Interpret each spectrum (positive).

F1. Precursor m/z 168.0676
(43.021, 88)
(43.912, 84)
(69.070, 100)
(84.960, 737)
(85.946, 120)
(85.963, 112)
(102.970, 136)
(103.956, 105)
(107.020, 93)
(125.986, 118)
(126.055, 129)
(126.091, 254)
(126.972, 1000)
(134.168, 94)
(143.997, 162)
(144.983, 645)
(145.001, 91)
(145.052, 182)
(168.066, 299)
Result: Fragments with one fitting formula: 69.070 C5H9+. No formula scored well. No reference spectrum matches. Eluted at 276 s.

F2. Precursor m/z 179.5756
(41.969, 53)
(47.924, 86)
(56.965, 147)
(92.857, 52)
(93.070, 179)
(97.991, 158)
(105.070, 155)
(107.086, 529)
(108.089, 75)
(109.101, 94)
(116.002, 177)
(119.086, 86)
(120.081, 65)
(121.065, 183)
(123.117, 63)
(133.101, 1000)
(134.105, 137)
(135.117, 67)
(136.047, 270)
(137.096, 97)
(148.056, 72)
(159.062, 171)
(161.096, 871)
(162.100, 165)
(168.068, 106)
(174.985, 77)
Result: No formula scored well. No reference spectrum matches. Eluted at 276 s.

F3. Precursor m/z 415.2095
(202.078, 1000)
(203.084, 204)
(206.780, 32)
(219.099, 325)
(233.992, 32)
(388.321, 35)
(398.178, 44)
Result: [2M+Na]+ of C11H16O3, probably Loliolide, CC1(C)CC(O)CC2(C)OC(=O)C=C12. Class: Benzofurans. This ion alone may not settle the call. Confidence 0.79. Eluted at 276 s.
Peak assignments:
- 219.099 C11H16NaO3+

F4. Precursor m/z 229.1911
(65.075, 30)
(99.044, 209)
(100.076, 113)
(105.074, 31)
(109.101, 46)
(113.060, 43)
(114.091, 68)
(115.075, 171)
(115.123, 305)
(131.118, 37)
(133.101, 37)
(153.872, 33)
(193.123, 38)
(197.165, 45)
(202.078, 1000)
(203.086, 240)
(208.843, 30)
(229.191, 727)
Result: Ion formula probably C12H25N2O2+. The call may need more than this one scan. Eluted at 276 s.

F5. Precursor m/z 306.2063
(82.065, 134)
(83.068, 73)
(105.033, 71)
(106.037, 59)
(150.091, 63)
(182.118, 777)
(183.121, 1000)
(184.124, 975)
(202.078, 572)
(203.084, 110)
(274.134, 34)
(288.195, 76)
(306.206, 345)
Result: Fragments with one fitting formula: 150.091 C9H12NO+, 82.065 C5H8N+. No formula scored well. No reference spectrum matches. Eluted at 277 s.

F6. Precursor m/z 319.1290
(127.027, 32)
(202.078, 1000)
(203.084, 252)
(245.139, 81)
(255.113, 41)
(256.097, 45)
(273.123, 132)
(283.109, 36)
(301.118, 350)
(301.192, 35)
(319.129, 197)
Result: Ion formula probably C16H19N2O5+. The call may need more than this one scan. Much of the strong signal is not assigned to this ion. Eluted at 278 s.

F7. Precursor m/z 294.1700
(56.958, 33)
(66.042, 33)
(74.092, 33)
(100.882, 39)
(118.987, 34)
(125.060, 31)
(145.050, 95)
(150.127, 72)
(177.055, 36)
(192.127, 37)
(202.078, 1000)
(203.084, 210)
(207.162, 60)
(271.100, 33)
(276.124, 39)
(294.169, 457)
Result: Ion formula probably C16H24NO4+. The call may need more than this one scan. Much of the strong signal is not assigned to this ion. Eluted at 279 s.

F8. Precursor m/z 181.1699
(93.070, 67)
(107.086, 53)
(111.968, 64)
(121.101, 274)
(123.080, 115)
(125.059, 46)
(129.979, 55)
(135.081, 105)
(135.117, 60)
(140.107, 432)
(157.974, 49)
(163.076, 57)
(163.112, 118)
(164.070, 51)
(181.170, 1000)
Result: Ion formula C11H21N2+; adduct and structure open. This ion alone may not settle the call. Eluted at 280 s.

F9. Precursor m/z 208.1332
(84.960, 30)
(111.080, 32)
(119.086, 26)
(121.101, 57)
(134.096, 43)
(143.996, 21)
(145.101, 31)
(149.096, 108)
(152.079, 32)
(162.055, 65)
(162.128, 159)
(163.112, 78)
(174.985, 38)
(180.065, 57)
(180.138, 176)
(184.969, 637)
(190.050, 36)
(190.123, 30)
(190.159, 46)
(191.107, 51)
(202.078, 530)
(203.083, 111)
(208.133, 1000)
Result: Ion formula C12H18NO2+; adduct and structure open. This ion alone may not settle the call. Eluted at 280 s.

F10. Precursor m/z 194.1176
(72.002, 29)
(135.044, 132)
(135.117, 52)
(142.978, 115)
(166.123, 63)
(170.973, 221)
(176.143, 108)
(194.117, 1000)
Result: Ion C11H16NO2+, likely [M+H]+ of C11H15NO2; structure open. Eluted at 281 s.

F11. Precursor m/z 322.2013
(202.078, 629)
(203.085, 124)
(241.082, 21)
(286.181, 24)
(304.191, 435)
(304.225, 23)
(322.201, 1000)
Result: Mass differences fit H2O to 304.191. Candidate ion formulas, none certain: C18H28NO4+ (score 0.84, explains 31%). Top candidate: [M+H]+ of C18H27NO4. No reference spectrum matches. Eluted at 282 s.

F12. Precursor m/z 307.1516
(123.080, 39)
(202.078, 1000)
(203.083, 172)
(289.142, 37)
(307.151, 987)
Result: Ion formula probably C15H24NaO5+. Eluted at 282 s.

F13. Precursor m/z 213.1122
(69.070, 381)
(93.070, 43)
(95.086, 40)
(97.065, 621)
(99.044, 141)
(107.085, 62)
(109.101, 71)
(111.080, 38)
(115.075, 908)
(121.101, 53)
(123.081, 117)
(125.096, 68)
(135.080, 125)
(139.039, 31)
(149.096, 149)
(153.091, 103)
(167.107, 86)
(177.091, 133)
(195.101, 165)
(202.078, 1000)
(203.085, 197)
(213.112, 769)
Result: Ion formula C11H17O4+; adduct and structure open. Confidence 1.00. Eluted at 283 s.
Peak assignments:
- 213.112 precursor
- 195.101 C11H15O3+ (loss of H2O)
- 177.091 C11H13O2+ (loss of 2 H2O)
- 167.107 C10H15O2+ (loss of CH2O2)
- 153.091 C9H13O2+ (loss of C2H4O2)
- 149.096 C10H13O+ (loss of CH2O2 + H2O)
- 135.080 C9H11O+ (loss of C2H6O3)
- 125.096 C8H13O+ (loss of C3H4O3)
- 123.081 C8H11O+ (loss of C3H6O3)
- 121.101 C9H13+ (loss of C2H4O4)
- 115.075 C6H11O2+ (loss of C5H6O2)
- 109.101 C8H13+
- 107.085 C8H11+
- 99.044 C5H7O2+
- 97.065 C6H9O+
- 95.086 C7H11+
- 93.070 C7H9+
- 69.070 C5H9+

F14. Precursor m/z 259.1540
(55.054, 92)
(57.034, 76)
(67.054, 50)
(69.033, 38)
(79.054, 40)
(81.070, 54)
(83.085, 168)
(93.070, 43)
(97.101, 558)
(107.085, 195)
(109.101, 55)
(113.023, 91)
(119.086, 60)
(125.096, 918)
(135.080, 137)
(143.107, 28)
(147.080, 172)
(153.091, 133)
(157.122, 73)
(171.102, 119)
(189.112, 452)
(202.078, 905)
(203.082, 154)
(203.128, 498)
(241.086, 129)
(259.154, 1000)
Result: Mass differences fit C6H10O5 to 97.101. Fragments with one fitting formula: 171.102 C9H15O3+, 157.122 C9H17O2+, 153.091 C9H13O2+, 125.096 C8H13O+, 113.023 C5H5O3+, 109.101 C8H13+, 107.085 C8H11+, 97.101 C7H13+, 83.085 C6H11+, 81.070 C6H9+, 67.054 C5H7+, 57.034 C3H5O+, 55.054 C4H7+. No formula scored well. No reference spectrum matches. Eluted at 284 s.

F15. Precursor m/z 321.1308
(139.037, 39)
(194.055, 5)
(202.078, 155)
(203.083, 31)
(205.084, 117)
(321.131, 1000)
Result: Ion C15H22NaO6+, likely [M+Na]+ of C15H22O6; structure open. Eluted at 286 s.

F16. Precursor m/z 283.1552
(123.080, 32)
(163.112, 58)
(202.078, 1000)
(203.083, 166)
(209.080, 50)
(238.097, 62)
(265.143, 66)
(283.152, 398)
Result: Candidate ion formulas, none certain: C16H19N4O+ (score 0.95, explains 48%). Top candidate: [M+H]+ of C16H18N4O. Assuming C16H19N4O+: assigned ions: 238.097 C14H12N3O+, 163.112 C11H15O+. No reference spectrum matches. Eluted at 287 s.

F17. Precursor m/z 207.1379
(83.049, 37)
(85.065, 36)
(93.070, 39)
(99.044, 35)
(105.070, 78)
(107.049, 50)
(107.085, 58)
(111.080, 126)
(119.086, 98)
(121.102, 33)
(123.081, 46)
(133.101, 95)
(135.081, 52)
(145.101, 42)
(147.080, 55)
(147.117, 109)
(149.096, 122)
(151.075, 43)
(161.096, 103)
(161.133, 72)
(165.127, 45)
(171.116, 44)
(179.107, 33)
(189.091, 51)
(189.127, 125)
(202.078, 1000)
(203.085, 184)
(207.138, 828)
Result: Ion C13H19O2+, likely [M+H]+ of C13H18O2; structure open. Eluted at 287 s.

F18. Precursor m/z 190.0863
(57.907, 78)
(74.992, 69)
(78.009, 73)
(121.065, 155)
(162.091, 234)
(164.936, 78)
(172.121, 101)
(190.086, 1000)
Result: Ion C11H12NO2+, likely [M+H]+ of C11H11NO2; structure open. Confidence 0.87. Eluted at 288 s.
Structure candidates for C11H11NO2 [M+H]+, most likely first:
- 1-(4-Methylphenyl)pyrrolidine-2,5-dione, Cc1ccc(N2C(=O)CCC2=O)cc1, p=0.20
- 5-ethyl-7-methyl-1H-indole-2,3-dione, CCc1cc(C)c2c(c1)C(=O)C(=O)N2, p=0.09
- none of these, p=0.71
Peak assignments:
- 190.086 precursor
- 162.091 C10H12NO+ (loss of CO)
- 121.065 C8H9O+ (loss of C3H3NO)

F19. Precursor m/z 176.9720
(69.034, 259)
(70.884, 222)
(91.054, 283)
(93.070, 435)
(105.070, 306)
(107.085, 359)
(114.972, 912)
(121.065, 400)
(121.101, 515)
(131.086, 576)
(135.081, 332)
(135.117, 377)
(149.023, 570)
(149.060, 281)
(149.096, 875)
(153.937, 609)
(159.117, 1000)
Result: No formula scored well. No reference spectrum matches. Eluted at 288 s.

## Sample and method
Listed for the study as a whole: Synechococcus, environmental samples
Acquired on: Orbitrap Exploris 480
Study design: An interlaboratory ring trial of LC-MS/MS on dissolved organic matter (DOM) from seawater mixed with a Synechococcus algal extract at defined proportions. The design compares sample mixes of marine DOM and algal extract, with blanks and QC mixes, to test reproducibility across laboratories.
Sample: method: Pos mode, MS2, Orbitrap Exploris 480, C18; material: algal extract only
Study: DOM Interlab Ring Trial LCMS - Lab 26
Keywords: LCMS, DOM, Algal, Interlab
Accession: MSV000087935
